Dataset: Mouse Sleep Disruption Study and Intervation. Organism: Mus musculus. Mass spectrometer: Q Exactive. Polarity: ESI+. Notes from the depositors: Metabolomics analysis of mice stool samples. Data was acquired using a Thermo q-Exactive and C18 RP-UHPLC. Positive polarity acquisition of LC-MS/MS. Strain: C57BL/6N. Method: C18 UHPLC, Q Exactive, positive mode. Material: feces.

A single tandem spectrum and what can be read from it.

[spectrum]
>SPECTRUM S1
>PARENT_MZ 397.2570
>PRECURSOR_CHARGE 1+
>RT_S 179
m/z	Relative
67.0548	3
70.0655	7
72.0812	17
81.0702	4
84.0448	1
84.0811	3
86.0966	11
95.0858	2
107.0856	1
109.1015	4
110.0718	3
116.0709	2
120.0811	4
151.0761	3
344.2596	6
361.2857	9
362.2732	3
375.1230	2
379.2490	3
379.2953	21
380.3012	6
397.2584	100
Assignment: Best ion formula, uncertain: C18H33N6O4+. This spectrum alone may not be enough to confirm it.
Annotated peaks: m/z 397.2584 precursor; m/z 151.0761 C9H11O2+; m/z 120.0811 C8H10N+; m/z 116.0709 C5H10NO2+; m/z 110.0718 C5H8N3+; m/z 109.1015 C8H13+; m/z 107.0856 C8H11+; m/z 95.0858 C7H11+; m/z 86.0966 C5H12N+; m/z 84.0811 C5H10N+; m/z 84.0448 C4H6NO+; m/z 81.0702 C6H9+; m/z 72.0812 C4H10N+; m/z 70.0655 C4H8N+; m/z 67.0548 C5H7+
